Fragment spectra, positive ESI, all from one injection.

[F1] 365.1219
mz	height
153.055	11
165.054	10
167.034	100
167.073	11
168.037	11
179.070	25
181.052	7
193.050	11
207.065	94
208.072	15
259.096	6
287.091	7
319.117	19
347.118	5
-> Ion formula probably C18H21O8+. RT 2.0 min.
Assigned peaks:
- m/z 153.055 C8H9O3+
- m/z 165.054 C9H9O3+
- m/z 167.034 C8H7O4+ (loss of C10H14O4)
- m/z 179.070 C10H11O3+ (loss of C8H10O5)
- m/z 193.050 C10H9O4+ (loss of C8H12O4)
- m/z 207.065 C11H11O4+ (loss of C7H10O4)
- m/z 259.096 C15H15O4+ (loss of C3H6O4)
- m/z 287.091 C16H15O5+ (loss of C2H6O3)
- m/z 319.117 C17H19O6+ (loss of CH2O2)

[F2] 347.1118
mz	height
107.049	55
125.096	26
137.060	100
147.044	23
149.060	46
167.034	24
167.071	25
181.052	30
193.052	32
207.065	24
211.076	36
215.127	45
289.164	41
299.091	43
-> C18H19O7+; most likely C18H18O7 as [M+H]+. No structure assigned. RT 2.0 min.
Assigned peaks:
- m/z 107.049 C7H7O+
- m/z 125.096 C8H13O+
- m/z 137.060 C8H9O2+
- m/z 147.044 C9H7O2+
- m/z 149.060 C9H9O2+ (loss of C9H10O5)
- m/z 167.034 C8H7O4+ (loss of C10H12O3)
- m/z 167.071 C9H11O3+ (loss of C9H8O4)
- m/z 207.065 C11H11O4+ (loss of C7H8O3)
- m/z 211.076 C14H11O2+ (loss of C4H8O5)
- m/z 299.091 C17H15O5+ (loss of CH4O2)

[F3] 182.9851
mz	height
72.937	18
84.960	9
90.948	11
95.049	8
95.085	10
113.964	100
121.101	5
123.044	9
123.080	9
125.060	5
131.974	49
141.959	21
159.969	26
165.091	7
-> Reads as inorganic or metal-containing ion. RT 2.1 min.

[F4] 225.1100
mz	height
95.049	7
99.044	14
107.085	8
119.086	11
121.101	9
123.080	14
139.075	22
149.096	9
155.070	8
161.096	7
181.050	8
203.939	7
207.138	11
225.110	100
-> No formula scored well. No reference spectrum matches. RT 2.1 min.

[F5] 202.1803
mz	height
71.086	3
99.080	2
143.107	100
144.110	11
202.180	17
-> [M]+ of C11H24NO2; best candidate, uncertain: Hexanoylcholine, CCCCCC(=O)OCC[N+](C)(C)C. Class: Organonitrogen compounds. RT 2.1 min.
Candidates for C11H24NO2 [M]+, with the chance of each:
- Hexanoylcholine, CCCCCC(=O)OCC[N+](C)(C)C (51%)
- something else (49%)
Assigned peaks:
- m/z 143.107 C8H15O2+ (loss of C3H9N)
- m/z 202.180 precursor

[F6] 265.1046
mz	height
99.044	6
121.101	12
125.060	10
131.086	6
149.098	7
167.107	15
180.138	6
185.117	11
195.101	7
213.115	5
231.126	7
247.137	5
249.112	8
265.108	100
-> Low-mass fragments fit 121.101 C9H13+. No formula scored well. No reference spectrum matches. RT 2.1 min.

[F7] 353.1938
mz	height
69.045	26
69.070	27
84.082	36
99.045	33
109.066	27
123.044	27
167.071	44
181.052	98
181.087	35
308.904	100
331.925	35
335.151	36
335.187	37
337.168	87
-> Low-mass fragments fit 109.066 C7H9O+, 84.082 C5H10N+, 69.070 C5H9+, 69.045 C3H5N2+. Often a marker: 84.082 (lysine or pipecolate immonium); isomers are possible. No formula scored well. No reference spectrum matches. RT 2.1 min.

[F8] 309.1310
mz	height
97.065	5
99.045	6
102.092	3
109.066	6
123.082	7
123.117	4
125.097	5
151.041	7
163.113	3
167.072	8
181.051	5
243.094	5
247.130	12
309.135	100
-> Low-mass fragments fit 125.097 C8H13O+, 123.117 C9H15+, 109.066 C7H9O+, 99.045 C5H7O2+. No formula scored well. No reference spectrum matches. RT 2.1 min.

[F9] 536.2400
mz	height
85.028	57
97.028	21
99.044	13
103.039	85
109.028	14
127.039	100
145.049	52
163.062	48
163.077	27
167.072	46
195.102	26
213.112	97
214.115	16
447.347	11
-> Low-mass fragments fit 103.039 C4H7O3+, 85.028 C4H5O2+. No formula scored well. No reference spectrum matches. RT 2.1 min.

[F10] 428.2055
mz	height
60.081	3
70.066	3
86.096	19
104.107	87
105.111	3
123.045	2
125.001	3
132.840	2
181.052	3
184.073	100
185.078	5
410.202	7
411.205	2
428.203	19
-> Probably LPC 9:1;O2, C17H34NO9P, as [M+H]+. RT 2.1 min.
Assigned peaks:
- m/z 86.096 C5H12N+
- m/z 104.107 C5H14NO+
- m/z 184.073 C5H15NO4P+
- m/z 428.203 precursor

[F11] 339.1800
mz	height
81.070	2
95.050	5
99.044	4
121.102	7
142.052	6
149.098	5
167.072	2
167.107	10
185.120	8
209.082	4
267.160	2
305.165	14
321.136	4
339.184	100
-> Low-mass fragments fit 121.102 C9H13+, 95.050 C6H7O+, 81.070 C6H9+. No formula scored well. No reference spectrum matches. RT 2.1 min.

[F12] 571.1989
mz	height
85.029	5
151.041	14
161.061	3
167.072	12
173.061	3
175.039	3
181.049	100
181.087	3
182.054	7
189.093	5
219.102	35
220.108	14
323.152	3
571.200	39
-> Ion formula probably C26H35O14+. RT 2.1 min.
Assigned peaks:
- m/z 85.029 C4H5O2+
- m/z 181.049 C9H9O4+
- m/z 219.102 C13H15O3+
- m/z 571.200 precursor

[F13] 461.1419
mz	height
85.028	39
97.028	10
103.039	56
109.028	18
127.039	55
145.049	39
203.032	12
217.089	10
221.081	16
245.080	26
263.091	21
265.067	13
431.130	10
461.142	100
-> Ion formula probably C21H26NaO10+. The call may need more than this one scan. RT 2.1 min.
Assigned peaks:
- m/z 85.028 C4H5O2+
- m/z 97.028 C5H5O2+
- m/z 103.039 C4H7O3+
- m/z 109.028 C6H5O2+
- m/z 127.039 C6H7O3+
- m/z 145.049 C6H9O4+
- m/z 203.032 C9H8NaO4+
- m/z 221.081 C12H13O4+
- m/z 265.067 C11H14NaO6+ (loss of C10H12O4)
- m/z 431.130 C20H24NaO9+ (loss of CH2O)
- m/z 461.142 precursor

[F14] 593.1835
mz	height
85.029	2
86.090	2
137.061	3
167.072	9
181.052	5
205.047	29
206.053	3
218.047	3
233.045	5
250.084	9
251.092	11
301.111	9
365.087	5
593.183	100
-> C26H34NaO14+; most likely C26H34O14 as [M+Na]+. No structure assigned. A better scan would help confirm this. RT 2.1 min.
Assigned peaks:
- m/z 85.029 C4H5O2+
- m/z 205.047 C9H10NaO4+
- m/z 233.045 C12H9O5+
- m/z 251.092 C13H15O5+
- m/z 301.111 C10H21O10+
- m/z 593.183 precursor

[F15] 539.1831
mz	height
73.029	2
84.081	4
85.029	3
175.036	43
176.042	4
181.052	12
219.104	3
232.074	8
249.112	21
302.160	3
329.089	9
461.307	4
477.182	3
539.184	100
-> Ion formula probably C27H32NaO10+. Another ion of the same compound would help confirm this. RT 2.1 min.
Assigned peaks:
- m/z 73.029 C3H5O2+
- m/z 85.029 C4H5O2+
- m/z 175.036 C8H8NaO3+
- m/z 249.112 C14H17O4+
- m/z 329.089 C14H17O9+
- m/z 539.184 precursor

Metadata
Sample origin: Homo sapiens
Acquired on: Q Exactive
Study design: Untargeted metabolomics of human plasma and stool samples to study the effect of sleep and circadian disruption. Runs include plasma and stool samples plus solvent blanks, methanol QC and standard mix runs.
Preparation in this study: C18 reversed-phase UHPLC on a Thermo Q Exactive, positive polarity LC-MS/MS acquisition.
Material: feces
Method: C18 RP-UHPLC, positive mode, Q Exactive
Title: ONR HumanStudy
MassIVE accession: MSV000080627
